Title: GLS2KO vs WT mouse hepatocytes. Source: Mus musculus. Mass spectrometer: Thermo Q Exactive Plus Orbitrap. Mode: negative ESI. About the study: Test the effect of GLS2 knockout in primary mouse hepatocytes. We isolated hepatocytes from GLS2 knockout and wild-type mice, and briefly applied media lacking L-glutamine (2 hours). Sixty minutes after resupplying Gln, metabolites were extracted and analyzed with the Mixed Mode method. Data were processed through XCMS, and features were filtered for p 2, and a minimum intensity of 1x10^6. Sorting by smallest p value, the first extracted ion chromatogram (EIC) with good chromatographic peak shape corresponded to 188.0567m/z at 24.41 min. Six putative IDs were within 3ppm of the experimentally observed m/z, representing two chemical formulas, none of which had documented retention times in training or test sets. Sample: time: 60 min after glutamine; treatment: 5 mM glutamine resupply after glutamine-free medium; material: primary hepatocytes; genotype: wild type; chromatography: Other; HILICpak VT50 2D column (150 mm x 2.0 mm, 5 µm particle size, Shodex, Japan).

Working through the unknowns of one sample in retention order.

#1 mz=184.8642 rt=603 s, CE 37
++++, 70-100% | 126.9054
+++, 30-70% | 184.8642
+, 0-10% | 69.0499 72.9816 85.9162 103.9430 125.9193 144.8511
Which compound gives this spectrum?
Reads as inorganic or metal-containing ion.

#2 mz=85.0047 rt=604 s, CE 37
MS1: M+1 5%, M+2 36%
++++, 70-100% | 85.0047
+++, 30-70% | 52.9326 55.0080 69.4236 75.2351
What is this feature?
Composition C2HN2O2-; not identified further. A better scan would help confirm this. Much of the strong signal is not assigned to this ion.

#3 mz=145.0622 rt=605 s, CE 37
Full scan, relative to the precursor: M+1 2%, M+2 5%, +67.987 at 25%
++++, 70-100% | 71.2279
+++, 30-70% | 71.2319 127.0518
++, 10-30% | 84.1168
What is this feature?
Composition C5H9N2O3-; not identified further. A better scan would help confirm this. Much of the strong signal is not assigned to this ion.

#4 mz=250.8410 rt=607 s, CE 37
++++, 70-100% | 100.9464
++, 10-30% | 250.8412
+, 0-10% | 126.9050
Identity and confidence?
Reads as inorganic or metal-containing ion.

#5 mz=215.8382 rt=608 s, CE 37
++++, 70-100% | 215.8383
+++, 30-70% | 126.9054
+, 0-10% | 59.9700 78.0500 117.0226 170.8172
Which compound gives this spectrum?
Reads as inorganic or metal-containing ion.

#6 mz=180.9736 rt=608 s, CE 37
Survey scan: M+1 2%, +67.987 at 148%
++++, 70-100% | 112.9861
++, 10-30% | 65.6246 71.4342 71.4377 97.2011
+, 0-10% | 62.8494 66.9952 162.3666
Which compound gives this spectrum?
Reads as salt cluster ion (C3HO4F3Na-). A better scan would help confirm this.

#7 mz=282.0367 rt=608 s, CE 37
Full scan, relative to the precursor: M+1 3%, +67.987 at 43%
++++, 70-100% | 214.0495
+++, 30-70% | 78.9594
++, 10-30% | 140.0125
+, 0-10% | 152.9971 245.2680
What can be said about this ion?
[M-H+HCOONa]- of C5H14NO6P; best candidate, uncertain: glycerol-3-phosphoethanolamine, NCCOP(=O)(O)OCC(O)CO. This ion alone may not settle the call.
Fragment ions: 78.9594 = O3P-; 140.0125 = C2H7NO4P-; 152.9971 = C3H6O5P-; 214.0495 = C5H13NO6P- (CHNaO2 lost)

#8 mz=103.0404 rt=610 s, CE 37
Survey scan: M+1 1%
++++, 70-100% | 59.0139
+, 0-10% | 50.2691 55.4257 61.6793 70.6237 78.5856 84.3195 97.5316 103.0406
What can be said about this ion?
Composition C4H7O3-; not identified further. A better scan would help confirm this.
Fragment ions: 59.0139 = C2H3O2- (C2H4O lost); 103.0406 = C4H7O3- precursor

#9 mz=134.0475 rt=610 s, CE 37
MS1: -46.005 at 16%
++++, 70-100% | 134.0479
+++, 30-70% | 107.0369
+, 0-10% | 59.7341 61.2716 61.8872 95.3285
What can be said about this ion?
Composition C5H4N5-; not identified further. A better scan would help confirm this.
Fragment ions: 107.0369 = C4H3N4- (HCN lost); 134.0479 = C5H4N5- precursor

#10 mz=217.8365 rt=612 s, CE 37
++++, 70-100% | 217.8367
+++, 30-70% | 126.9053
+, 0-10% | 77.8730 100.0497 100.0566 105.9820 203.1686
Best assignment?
Reads as inorganic or metal-containing ion.

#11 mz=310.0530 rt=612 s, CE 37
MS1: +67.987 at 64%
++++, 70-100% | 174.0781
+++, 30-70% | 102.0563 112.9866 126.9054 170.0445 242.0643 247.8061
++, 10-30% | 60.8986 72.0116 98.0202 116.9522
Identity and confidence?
Unknown.

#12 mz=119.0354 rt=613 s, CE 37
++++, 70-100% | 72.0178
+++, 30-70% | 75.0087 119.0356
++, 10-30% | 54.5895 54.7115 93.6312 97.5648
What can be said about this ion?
Composition C4H7O4-; not identified further. A better scan would help confirm this. Much of the strong signal is not assigned to this ion.

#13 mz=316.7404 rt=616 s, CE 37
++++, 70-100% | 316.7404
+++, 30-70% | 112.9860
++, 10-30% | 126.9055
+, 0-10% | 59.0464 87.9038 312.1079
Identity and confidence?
Reads as inorganic or metal-containing ion.

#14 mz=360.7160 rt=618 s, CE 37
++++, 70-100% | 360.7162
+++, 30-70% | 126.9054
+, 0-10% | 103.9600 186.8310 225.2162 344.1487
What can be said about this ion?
Reads as inorganic or metal-containing ion.

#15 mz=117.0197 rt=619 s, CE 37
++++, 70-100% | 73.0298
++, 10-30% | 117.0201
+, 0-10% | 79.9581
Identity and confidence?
Composition C4H5O4-; not identified further. A better scan would help confirm this. The spectrum may be mixed.
Fragment ions: 73.0298 = C3H5O2- (CO2 lost); 117.0201 = C4H5O4- precursor
